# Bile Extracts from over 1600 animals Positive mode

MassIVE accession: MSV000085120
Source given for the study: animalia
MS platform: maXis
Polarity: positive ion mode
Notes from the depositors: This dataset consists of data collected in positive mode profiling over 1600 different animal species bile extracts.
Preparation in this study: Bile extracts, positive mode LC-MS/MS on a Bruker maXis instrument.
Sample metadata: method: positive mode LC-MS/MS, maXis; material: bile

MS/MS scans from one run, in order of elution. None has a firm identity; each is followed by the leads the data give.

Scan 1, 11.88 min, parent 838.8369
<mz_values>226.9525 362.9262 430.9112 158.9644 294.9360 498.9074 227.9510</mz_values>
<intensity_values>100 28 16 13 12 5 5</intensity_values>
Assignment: Reads as salt cluster ion (C12H8O20F6Na11+). Estimated probability 0.89.

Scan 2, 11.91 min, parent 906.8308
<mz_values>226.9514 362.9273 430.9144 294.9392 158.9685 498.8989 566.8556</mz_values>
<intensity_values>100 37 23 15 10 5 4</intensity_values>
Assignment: Reads as salt cluster ion (C13H13O26Na14+). A better scan would help confirm this. Estimated probability 0.88.

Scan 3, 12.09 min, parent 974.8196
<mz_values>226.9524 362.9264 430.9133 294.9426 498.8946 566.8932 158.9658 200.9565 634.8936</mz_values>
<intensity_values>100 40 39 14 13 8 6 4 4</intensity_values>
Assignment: Reads as salt cluster ion (C14H14O28Na15+). Estimated probability 0.65.

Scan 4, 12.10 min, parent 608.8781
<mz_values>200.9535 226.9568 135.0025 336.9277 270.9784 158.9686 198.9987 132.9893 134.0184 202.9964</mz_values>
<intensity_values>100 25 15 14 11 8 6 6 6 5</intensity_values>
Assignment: Likely inorganic or metal-containing ion. Estimated probability 0.80.

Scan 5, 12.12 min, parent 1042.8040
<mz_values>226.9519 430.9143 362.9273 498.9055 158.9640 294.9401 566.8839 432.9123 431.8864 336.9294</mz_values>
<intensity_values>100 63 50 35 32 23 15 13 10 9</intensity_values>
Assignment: Reads as salt cluster ion (C15H11O26F6Na14+). Estimated probability 0.94.

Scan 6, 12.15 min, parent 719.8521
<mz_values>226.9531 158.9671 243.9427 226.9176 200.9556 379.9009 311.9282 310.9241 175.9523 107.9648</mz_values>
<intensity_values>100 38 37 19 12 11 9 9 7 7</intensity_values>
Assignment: Reads as salt cluster ion (C9H9NO21Na11+). A better scan would help confirm this. Estimated probability 0.82.

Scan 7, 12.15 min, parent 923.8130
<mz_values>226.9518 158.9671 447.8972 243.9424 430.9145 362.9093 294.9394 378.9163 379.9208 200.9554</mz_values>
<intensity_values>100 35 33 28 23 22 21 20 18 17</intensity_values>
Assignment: Reads as salt cluster ion (C13H16NO24Na12K2+). A better scan would help confirm this. Estimated probability 0.75.

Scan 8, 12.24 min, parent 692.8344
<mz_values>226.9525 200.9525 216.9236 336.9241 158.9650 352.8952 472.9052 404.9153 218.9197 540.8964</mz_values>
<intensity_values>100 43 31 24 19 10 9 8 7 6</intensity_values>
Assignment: Likely inorganic or metal-containing ion. Estimated probability 0.80.

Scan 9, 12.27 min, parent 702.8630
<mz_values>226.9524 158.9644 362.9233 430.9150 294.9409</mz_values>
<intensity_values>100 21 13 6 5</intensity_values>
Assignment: Reads as salt cluster ion (C7H14O21P2Na9+). A better scan would help confirm this. Estimated probability 0.79.

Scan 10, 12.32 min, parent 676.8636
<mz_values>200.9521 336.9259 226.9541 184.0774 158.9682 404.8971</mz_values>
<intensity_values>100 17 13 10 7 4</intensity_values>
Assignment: Likely inorganic or metal-containing ion. Estimated probability 0.80.
